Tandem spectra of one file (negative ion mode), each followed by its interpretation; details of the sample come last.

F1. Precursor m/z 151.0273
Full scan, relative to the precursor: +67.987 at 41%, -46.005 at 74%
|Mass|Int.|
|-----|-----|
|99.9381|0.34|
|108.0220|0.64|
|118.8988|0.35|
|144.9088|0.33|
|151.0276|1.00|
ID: Likely inorganic or metal-containing ion. Estimated probability 0.65. Elutes at 650 s. CE 53.

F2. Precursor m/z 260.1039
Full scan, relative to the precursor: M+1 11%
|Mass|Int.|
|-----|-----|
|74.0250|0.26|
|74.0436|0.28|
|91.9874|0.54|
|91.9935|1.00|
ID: Tentative composition C13H14N3O3-. This ion alone may not settle the call. Much of the strong signal is not assigned to this ion. Elutes at 597 s. CE 53.

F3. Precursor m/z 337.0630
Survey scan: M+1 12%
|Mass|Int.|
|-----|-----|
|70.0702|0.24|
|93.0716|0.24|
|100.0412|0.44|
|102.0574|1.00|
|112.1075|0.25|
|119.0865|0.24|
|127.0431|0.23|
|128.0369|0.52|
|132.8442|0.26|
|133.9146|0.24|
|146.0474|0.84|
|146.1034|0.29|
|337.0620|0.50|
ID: Small ions: 146.0474 C6H4N5-, 119.0865 C9H11-. No formula scored well. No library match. Elutes at 692 s. CE 53.

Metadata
Organism: Mus musculus
Acquired on: Thermo Q Exactive Orbitrap
Study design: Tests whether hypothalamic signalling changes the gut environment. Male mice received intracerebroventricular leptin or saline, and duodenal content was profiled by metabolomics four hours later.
This injection: treatment: intracerebroventricular leptin; dose: 3 µg per mouse; material: duodenum intestinal content; time: 4 h after injection; treatment group: Leptin
Dataset: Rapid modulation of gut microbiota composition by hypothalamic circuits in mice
